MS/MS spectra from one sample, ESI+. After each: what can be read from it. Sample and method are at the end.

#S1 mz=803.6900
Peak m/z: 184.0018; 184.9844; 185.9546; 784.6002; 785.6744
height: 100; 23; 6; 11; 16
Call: Tentative composition C46H94N2O6P+. The selected precursor is its M+2 isotope peak. Elutes at 1434 s.

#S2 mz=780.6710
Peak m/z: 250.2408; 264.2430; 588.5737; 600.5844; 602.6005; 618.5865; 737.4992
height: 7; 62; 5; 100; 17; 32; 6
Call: Likely formula C47H91NO8 ([M+H-H2O]+, ion C47H90NO7+). Class: Sphingolipids. A better scan would help confirm this. Confidence 0.92. Elutes at 1439 s.
Annotated peaks: m/z 588.5737 C39H74NO2+ (C8H16O5 lost) | m/z 600.5844 C41H76O2+•

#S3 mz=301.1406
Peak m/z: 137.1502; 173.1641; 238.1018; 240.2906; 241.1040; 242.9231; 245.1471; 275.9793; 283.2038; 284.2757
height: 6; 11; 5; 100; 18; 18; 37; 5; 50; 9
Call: Composition C16H22NaO4+; not identified further. This ion alone may not settle the call. Much of the strong signal is not assigned to this ion. Elutes at 1512 s.

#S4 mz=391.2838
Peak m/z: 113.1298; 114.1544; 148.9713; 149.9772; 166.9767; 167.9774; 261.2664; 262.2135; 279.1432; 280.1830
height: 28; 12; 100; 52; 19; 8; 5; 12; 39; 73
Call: Tentative composition C24H39O4+. A better scan would help confirm this. Much of the strong signal is not assigned to this ion. Elutes at 1513 s.

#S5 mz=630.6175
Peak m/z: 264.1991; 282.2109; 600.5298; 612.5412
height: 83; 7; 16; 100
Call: Tentative composition C42H80NO2+. A better scan would help confirm this. Much of the strong signal is not assigned to this ion. Elutes at 1466 s.

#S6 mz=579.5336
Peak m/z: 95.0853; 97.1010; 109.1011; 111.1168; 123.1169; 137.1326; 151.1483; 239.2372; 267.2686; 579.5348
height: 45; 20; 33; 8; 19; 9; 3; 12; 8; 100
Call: Tentative composition C37H71O4+. Elutes at 1454 s.
Annotated peaks: m/z 95.0853 C7H11+ | m/z 97.1010 C7H13+ | m/z 109.1011 C8H13+ | m/z 111.1168 C8H15+ | m/z 123.1169 C9H15+ | m/z 137.1326 C10H17+ | m/z 151.1483 C11H19+ | m/z 239.2372 C16H31O+ | m/z 267.2686 C18H35O+ | m/z 579.5348 C37H71O4+ precursor

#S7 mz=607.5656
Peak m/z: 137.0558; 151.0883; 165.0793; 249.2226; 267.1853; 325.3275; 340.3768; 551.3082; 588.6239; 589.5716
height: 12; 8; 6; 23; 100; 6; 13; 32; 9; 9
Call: Composition C39H75O4+; not identified further. A better scan would help confirm this. Elutes at 1499 s.

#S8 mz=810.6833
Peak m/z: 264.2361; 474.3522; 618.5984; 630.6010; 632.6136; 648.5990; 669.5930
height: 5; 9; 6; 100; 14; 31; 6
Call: Likely formula C48H91NO8 ([M+H]+, ion C48H92NO8+). Class: Sphingolipids. A better scan would help confirm this. Confidence 0.93. Elutes at 1451 s.
Annotated peaks: m/z 630.6010 C38H80NO5+ (C10H12O3 lost) | m/z 632.6136 C45H78N+ (C3H14O8 lost)

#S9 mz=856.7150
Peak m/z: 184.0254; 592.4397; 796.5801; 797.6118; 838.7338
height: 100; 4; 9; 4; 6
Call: Composition C50H99NO7P+; not identified further. A better scan would help confirm this. Elutes at 1489 s.

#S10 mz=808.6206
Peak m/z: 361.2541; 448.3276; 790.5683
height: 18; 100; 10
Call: Composition C47H87NO7P+; not identified further. A better scan would help confirm this. Elutes at 1441 s.

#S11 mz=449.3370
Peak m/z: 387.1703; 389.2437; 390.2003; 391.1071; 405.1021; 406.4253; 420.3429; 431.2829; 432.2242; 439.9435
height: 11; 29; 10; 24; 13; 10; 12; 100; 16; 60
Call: Tentative composition C26H45N2O4+. A better scan would help confirm this. Much of the strong signal is not assigned to this ion. Elutes at 1510 s.

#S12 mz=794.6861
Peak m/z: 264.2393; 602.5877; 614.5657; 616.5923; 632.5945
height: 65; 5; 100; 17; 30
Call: Likely formula C48H93NO8 ([M+H-H2O]+, ion C48H92NO7+). Class: Sphingolipids. A better scan would help confirm this. Confidence 0.92. Elutes at 1464 s.
Annotated peaks: m/z 602.5877 C40H76NO2+ (C8H16O5 lost) | m/z 614.5657 C41H74O3+• | m/z 616.5923 C45H76+•

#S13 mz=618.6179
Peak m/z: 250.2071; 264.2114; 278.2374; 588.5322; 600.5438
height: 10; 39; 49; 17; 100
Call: Tentative composition C41H80NO2+. Much of the strong signal is not assigned to this ion. Elutes at 1487 s.

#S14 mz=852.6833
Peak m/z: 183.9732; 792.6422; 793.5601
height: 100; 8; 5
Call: Tentative composition C50H95NO7P+. A better scan would help confirm this. Much of the strong signal is not assigned to this ion. Elutes at 1438 s.

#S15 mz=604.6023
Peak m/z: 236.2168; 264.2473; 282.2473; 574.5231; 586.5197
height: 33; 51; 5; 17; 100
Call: Composition C40H78NO2+; not identified further. A better scan would help confirm this. Much of the strong signal is not assigned to this ion. Elutes at 1475 s.

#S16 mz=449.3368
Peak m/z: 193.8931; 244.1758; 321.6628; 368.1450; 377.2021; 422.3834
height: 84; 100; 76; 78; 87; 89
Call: Tentative composition C26H45N2O4+. A better scan would help confirm this. Elutes at 1524 s.

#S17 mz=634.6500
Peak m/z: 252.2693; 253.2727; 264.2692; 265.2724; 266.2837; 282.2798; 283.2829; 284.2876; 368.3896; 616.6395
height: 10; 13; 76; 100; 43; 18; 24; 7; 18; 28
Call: Tentative composition C42H84NO2+. Confidence 0.59. Elutes at 1515 s.
Annotated peaks: m/z 252.2693 C17H34N+ | m/z 264.2692 C18H34N+ | m/z 266.2837 C18H36N+ | m/z 282.2798 C18H36NO+ | m/z 368.3896 C24H50NO+ | m/z 616.6395 C42H82NO+ (H2O lost)
Possible structures for C42H83NO2 [M+H]+ (probability): 0.12 N-[(E,2S,3R)-3-hydroxyoctadec-4-en-2-yl]tetracosanamide, CCCCCCCCCCCCCC=CC(O)C(C)NC(=O)CCCCCCCCCCCCCCCCCCCCCCC | 0.05 CCCCCCCCCCCCCC=CC(O)CCNC(=O)CCCCCCCCCCCCCCCCCCCCCCC (in silico) | 0.03 CCCCCCCCCCCCCC=CCC(CO)NC(=O)CCCCCCCCCCCCCCCCCCCCCCC (in silico) | 0.80 none of these

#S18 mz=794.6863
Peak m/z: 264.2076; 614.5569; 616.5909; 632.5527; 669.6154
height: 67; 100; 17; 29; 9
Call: Composition C48H92NO7+; not identified further. A better scan would help confirm this. Elutes at 1474 s.

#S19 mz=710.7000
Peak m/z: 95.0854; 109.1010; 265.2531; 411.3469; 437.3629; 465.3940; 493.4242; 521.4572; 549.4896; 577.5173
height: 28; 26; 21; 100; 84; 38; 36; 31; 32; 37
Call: Tentative composition C45H92NO4+. Much of the strong signal is not assigned to this ion. Elutes at 1520 s.

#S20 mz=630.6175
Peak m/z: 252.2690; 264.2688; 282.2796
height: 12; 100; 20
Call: Tentatively the lipid Cer 42:2;O2 (C42H81NO3, [M+H-H2O]+). Confidence 0.67. Elutes at 1465 s.
Annotated peaks: m/z 252.2690 C17H34N+ | m/z 264.2688 C18H34N+ | m/z 282.2796 C18H36NO+

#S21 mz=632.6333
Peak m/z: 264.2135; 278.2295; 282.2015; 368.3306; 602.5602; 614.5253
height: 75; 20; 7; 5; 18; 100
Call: Composition C42H82NO2+; not identified further. A better scan would help confirm this. Much of the strong signal is not assigned to this ion. Elutes at 1508 s.

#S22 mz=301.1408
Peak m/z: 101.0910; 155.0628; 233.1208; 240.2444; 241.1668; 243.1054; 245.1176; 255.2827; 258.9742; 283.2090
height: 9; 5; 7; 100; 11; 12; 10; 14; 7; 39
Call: Composition C16H22NaO4+; not identified further. This ion alone may not settle the call. Much of the strong signal is not assigned to this ion. Elutes at 1492 s.

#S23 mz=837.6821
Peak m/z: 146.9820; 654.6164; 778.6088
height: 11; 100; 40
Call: Probably SM 42:1;O2, C47H95N2O6P, as [M+Na]+. Confidence 0.83. Elutes at 1449 s.
Annotated peaks: m/z 146.9820 C2H5NaO4P+ | m/z 778.6088 C44H86NNaO6P+ (C3H9N lost)

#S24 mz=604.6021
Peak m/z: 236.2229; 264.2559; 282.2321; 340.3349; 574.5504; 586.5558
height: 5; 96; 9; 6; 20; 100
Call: Composition C40H78NO2+; not identified further. A better scan would help confirm this. Much of the strong signal is not assigned to this ion. Elutes at 1467 s.

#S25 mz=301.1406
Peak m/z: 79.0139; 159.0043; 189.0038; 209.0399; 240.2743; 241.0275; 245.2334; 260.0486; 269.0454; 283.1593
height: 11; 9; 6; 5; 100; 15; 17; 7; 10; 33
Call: Tentative composition C16H22NaO4+. A better scan would help confirm this. Much of the strong signal is not assigned to this ion. Elutes at 1531 s.

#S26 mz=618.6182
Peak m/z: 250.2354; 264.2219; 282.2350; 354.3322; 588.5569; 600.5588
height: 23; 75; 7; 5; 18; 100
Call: Composition C41H80NO2+; not identified further. A better scan would help confirm this. Much of the strong signal is not assigned to this ion. Elutes at 1494 s.

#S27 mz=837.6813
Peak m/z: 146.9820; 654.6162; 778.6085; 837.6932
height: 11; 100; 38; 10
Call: Probably SM 42:1;O2, C47H95N2O6P, as [M+Na]+. Confidence 0.83. Elutes at 1484 s.
Annotated peaks: m/z 146.9820 C2H5NaO4P+ | m/z 778.6085 C44H86NNaO6P+ (C3H9N lost)

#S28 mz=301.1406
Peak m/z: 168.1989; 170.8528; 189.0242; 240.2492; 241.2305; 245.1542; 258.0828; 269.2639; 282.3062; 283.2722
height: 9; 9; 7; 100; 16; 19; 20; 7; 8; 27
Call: Composition C16H22NaO4+; not identified further. This ion alone may not settle the call. Much of the strong signal is not assigned to this ion. Elutes at 1481 s.

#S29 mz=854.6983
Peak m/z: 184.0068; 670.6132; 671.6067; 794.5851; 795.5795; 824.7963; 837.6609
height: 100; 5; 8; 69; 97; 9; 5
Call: Tentative composition C50H97NO7P+. A better scan would help confirm this. Much of the strong signal is not assigned to this ion. Elutes at 1453 s.

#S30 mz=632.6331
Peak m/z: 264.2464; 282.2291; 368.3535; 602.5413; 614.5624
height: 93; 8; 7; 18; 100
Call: Tentative composition C42H82NO2+. A better scan would help confirm this. Much of the strong signal is not assigned to this ion. Elutes at 1517 s.

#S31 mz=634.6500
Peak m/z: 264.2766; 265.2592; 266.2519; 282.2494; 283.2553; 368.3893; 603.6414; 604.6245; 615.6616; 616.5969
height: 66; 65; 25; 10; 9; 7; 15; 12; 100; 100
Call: Tentative composition C42H84NO2+. A better scan would help confirm this. Much of the strong signal is not assigned to this ion. Elutes at 1515 s.

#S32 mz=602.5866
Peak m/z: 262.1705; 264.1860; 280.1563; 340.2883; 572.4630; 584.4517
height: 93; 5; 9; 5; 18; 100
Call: Composition C40H76NO2+; not identified further. A better scan would help confirm this. Much of the strong signal is not assigned to this ion. Elutes at 1420 s.

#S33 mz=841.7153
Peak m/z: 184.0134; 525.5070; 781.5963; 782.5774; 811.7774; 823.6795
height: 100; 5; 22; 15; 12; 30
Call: Likely formula C49H97N2O6P ([M+H]+, ion C49H98N2O6P+). Class: Sphingolipids. A better scan would help confirm this. Confidence 0.84. Elutes at 1451 s.
Annotated peaks: m/z 823.6795 C49H94NO6P+•

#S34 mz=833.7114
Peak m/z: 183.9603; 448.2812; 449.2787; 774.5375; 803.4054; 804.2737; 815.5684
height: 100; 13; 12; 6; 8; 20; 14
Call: Tentative composition C47H98N2O7P+. A better scan would help confirm this. Elutes at 1423 s.

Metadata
Organism or sample type: Homo sapiens
Acquired on: LTQ Velos ETD
Sample: method: LC-MS/MS lipidomics, positive mode; clinical group: undiagnosed disease network participant (proband or relative); material: blood plasma
Project: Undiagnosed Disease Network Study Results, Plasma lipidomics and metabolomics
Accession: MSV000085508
